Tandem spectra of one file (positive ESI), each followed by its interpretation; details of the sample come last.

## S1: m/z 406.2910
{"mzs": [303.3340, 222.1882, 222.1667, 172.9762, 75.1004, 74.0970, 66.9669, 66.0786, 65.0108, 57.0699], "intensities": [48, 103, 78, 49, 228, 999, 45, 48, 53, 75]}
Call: Fragments with one fitting formula: 74.0970 C4H12N+, 57.0699 C4H9+. tR 50 s.

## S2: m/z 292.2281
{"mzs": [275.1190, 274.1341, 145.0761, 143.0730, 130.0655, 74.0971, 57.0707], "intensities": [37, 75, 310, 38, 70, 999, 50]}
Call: No confident match or formula. tR 82 s.

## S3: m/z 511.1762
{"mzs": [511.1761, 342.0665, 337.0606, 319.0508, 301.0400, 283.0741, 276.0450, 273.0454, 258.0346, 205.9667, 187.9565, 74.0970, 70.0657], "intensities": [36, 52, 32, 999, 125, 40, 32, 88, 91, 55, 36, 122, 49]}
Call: Fragments with one fitting formula: 74.0970 C4H12N+. tR 95 s.

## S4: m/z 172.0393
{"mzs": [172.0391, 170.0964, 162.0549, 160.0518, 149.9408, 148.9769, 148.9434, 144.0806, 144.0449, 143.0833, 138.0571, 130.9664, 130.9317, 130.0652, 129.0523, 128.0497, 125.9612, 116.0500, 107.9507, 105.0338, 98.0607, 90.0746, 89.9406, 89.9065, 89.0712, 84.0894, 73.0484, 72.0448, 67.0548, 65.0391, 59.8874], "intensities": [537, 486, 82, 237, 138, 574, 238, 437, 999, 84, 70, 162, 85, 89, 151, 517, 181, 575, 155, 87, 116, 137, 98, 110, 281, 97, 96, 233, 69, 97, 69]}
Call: Composition C10H6NO2+; not identified further. tR 117 s.

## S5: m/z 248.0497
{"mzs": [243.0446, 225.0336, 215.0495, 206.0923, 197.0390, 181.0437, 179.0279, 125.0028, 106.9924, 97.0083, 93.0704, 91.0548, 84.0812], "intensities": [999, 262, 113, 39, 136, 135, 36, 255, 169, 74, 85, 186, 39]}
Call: Fragments with one fitting formula: 93.0704 C7H9+, 91.0548 C7H7+. Commonly read as 91.0548 (benzyl or tropylium), though other structures fit. tR 130 s.

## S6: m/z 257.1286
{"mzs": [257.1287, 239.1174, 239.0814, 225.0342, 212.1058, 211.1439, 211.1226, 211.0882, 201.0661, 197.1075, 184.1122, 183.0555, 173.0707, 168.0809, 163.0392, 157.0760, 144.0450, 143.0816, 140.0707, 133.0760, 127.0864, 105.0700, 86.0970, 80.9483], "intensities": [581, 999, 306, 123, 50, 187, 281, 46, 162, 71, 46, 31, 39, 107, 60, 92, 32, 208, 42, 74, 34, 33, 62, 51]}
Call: Composition C15H17N2O2+; not identified further. tR 181 s.

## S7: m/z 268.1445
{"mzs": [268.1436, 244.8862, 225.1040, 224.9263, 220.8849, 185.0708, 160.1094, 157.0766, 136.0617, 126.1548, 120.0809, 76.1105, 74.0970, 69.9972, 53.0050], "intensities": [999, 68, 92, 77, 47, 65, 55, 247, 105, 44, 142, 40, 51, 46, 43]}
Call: Ion formula probably C16H18N3O+. tR 193 s.

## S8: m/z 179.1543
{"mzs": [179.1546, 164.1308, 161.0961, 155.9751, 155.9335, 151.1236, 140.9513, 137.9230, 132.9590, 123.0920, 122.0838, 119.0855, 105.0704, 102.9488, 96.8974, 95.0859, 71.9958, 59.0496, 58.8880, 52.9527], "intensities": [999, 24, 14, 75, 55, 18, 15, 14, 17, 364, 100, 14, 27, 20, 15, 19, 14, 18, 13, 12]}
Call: Ion formula probably C11H19N2+. The call may need more than this one scan. (p = 0.84). tR 228 s.
Assigned peaks: m/z 95.0859 C7H11+ (loss of C4H8N2); m/z 105.0704 C8H9+ (loss of C3H10N2); m/z 122.0838 C7H10N2+•; m/z 123.0920 C7H11N2+ (loss of C4H8); m/z 151.1236 C9H15N2+ (loss of C2H4); m/z 179.1546 C11H19N2+ (precursor)
Candidates for C11H18N2 [M+H]+, with the chance of each: Cc1cnc(C)c(CCC(C)C)n1 0.07; 2,5-Dimethyl-3-(2-methylbutyl)pyrazine, CCC(C)Cc1nc(C)cnc1C 0.03; none of these 0.90

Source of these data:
Organism or sample type: Bacillus subtilis
Study design: Bacillus subtilis was exposed to the antibiotics sulfamethoxazole and sulfadimethoxine and the pesticide asulam to look for biotransformation products. Chemical proportionality analysis was used to link parent compounds to their metabolites. Controls without xenobiotic were run alongside.
Sample: treatment: asulam
Title: ChemProp2-Xenobiotic Metabolism
Tags: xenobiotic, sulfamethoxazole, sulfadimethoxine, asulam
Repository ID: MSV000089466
